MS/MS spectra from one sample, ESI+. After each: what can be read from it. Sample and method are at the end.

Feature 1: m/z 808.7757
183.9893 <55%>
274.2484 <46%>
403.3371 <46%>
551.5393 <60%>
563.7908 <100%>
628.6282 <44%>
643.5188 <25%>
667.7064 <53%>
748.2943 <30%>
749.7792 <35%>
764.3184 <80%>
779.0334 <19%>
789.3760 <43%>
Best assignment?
Ion formula probably C51H102NO5+. Retention 71.5 min.

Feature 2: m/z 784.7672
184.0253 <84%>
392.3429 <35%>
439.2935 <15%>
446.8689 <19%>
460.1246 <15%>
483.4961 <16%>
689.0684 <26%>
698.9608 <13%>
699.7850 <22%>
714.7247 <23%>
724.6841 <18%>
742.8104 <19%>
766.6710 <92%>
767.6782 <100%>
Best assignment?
Ion formula probably C49H100NO5+. What was isolated is the M+2 isotope of that ion. Retention 71.2 min.

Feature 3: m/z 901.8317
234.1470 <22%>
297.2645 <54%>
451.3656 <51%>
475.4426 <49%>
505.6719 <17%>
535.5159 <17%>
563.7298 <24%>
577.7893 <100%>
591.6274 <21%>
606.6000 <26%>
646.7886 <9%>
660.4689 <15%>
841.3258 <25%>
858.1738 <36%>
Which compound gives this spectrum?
Ion formula probably C57H109N2O5+. Another ion of the same compound would help confirm this. Retention 71.5 min.

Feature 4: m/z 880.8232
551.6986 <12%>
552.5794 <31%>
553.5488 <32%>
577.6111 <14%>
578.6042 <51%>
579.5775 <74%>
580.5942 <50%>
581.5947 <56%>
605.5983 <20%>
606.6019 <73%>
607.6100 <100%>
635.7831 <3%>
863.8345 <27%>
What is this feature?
Ion formula probably C55H108NO6+. What was isolated is the M+2 isotope of that ion. Retention 71.3 min.

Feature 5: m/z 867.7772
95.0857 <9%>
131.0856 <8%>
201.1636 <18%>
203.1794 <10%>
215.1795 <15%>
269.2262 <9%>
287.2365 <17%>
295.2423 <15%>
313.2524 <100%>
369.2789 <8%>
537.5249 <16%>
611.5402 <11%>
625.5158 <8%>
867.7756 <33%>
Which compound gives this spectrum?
Ion formula probably C57H103O5+. Another ion of the same compound would help confirm this. Retention 71.2 min.
Peak assignments: 95.0857 C7H11+ | 131.0856 C10H11+ | 201.1636 C15H21+ | 203.1794 C15H23+ | 215.1795 C16H23+ | 269.2262 C20H29+ | 287.2365 C20H31O+ | 295.2423 C22H31+ | 313.2524 C22H33O+ | 369.2789 C25H37O2+ | 537.5249 C35H69O3+ | 611.5402 C41H71O3+ | 867.7756 C57H103O5+ (precursor)

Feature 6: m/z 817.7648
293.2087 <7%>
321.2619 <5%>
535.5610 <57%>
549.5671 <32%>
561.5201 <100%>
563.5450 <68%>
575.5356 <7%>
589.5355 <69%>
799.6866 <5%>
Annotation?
Ion formula probably C53H101O5+. Retention 71.2 min.

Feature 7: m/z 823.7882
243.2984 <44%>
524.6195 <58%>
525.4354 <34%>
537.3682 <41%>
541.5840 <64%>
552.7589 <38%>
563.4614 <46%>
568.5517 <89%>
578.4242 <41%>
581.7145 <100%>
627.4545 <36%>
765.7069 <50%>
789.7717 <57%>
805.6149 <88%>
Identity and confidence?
Ion formula probably C51H103N2O5+. Another ion of the same compound would help confirm this. Retention 71.3 min.

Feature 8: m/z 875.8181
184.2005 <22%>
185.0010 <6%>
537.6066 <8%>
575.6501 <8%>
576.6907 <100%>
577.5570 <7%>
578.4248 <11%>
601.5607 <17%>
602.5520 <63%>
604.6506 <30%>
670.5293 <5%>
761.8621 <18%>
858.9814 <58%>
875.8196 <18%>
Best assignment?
Ion formula probably C55H107N2O5+. Another ion of the same compound would help confirm this. Retention 71.3 min.

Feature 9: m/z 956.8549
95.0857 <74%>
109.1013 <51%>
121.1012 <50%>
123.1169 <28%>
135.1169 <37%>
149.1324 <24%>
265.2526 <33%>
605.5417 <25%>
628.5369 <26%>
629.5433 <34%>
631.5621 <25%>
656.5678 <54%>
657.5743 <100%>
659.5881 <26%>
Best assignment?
Ion formula probably C61H112NO6+. What was isolated is the M+2 isotope of that ion. Retention 71.0 min.

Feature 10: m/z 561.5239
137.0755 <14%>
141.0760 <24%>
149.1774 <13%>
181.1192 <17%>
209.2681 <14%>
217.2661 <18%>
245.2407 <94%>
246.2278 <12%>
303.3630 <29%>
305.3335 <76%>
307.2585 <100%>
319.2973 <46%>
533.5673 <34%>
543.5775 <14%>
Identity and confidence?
Ion formula probably C37H69O3+. Another ion of the same compound would help confirm this. Much of the strong signal is not assigned to this ion. Retention 71.5 min.

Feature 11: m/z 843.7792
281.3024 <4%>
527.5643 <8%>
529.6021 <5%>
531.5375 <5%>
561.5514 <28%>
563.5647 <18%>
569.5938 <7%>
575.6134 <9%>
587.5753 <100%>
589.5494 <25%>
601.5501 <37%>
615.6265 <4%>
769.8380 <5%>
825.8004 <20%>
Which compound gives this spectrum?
Ion formula probably C55H103O5+. This scan alone may not settle the call. Retention 71.3 min.

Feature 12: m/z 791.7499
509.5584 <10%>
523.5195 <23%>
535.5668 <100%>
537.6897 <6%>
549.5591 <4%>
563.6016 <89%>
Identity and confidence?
Ion formula probably C51H99O5+. This scan alone may not settle the call. Retention 71.2 min.

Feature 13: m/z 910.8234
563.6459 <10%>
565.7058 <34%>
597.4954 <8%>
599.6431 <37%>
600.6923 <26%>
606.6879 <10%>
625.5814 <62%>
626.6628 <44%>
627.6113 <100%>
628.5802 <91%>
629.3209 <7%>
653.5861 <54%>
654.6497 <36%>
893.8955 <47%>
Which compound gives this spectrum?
Ion formula probably C59H108NO5+. This scan alone may not settle the call. Retention 71.6 min.
Peak assignments: 625.5814 C42H75NO2+• | 626.6628 C44H84N+ | 628.5802 C42H76O3+• | 653.5861 C44H77O3+

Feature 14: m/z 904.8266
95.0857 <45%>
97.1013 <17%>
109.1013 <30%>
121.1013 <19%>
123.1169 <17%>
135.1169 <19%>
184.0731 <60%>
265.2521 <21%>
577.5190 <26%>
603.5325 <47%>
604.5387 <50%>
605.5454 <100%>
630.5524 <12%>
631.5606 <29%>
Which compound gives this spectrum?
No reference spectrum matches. No confident formula. Small ions: 135.1169 C10H15+, 123.1169 C9H15+, 121.1013 C9H13+, 109.1013 C8H13+, 97.1013 C7H13+, 95.0857 C7H11+. Retention 71.1 min.

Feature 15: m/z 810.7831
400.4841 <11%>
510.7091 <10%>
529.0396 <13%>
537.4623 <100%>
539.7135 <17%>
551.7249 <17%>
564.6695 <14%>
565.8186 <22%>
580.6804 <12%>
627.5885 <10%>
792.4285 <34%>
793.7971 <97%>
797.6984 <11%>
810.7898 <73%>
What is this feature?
Ion formula probably C51H102NO5+. What was isolated is the M+2 isotope of that ion. Retention 71.1 min.

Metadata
Species: Homo sapiens
Acquired on: LTQ Orbitrap Velos
Material: cultured lung cells, lipid extract
Treatment: mock infection
Extract: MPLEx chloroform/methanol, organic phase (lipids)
Strain: Calu-3
Method: lipidomics LC-MS/MS, positive mode, C18 column, LTQ Orbitrap Velos
Time: 36 h
Project: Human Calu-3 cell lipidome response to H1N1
Keywords: omics, lipidomics, H7N9
